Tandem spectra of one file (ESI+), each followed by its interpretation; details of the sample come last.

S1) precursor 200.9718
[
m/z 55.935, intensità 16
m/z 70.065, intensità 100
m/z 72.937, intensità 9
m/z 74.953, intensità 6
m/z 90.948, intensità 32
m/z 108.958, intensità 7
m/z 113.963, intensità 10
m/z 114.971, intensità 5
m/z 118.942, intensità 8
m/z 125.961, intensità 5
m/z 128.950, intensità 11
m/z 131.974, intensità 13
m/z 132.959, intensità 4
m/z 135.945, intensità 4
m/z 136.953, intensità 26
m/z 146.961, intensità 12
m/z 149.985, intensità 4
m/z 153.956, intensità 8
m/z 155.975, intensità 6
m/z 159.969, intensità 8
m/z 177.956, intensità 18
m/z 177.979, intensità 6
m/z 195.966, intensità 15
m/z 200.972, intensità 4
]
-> Likely inorganic or metal-containing ion. (p = 0.80). RT = 1.1 min

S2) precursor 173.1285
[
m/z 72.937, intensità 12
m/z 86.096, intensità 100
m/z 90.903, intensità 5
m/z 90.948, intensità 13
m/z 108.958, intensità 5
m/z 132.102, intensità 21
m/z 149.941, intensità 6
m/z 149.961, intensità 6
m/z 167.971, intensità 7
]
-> Ion formula probably C8H17N2O2+. (p = 0.78). RT = 1.1 min.
Peak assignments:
- 86.096 C5H12N+
- 132.102 C6H14NO2+

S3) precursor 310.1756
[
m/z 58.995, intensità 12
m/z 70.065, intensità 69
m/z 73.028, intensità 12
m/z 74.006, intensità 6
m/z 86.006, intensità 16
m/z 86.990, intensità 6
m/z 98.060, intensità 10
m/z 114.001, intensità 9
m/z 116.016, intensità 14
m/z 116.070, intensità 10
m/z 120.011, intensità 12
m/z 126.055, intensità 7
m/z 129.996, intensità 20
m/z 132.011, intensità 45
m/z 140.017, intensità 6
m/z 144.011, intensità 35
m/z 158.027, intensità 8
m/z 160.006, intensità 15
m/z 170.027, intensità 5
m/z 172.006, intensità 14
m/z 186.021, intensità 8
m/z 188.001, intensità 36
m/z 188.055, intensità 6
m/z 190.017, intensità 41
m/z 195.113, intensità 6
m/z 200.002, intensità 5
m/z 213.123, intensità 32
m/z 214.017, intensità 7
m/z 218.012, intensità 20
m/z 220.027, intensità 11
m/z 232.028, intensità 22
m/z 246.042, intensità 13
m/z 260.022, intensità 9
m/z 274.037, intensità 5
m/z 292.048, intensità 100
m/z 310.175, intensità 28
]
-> Ion formula C15H24N3O4+; adduct and structure open. A better scan would help confirm this. Much of the strong signal is not assigned to this ion. RT = 1.1 min

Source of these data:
Species: Mus musculus
Acquired on: Q Exactive
Study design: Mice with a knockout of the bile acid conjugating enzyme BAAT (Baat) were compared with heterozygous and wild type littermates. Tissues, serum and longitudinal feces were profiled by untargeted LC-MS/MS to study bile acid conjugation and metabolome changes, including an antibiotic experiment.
Run details: material: ileum; extract: 70% methanol
Project: BAAT knockout mouse metabolome
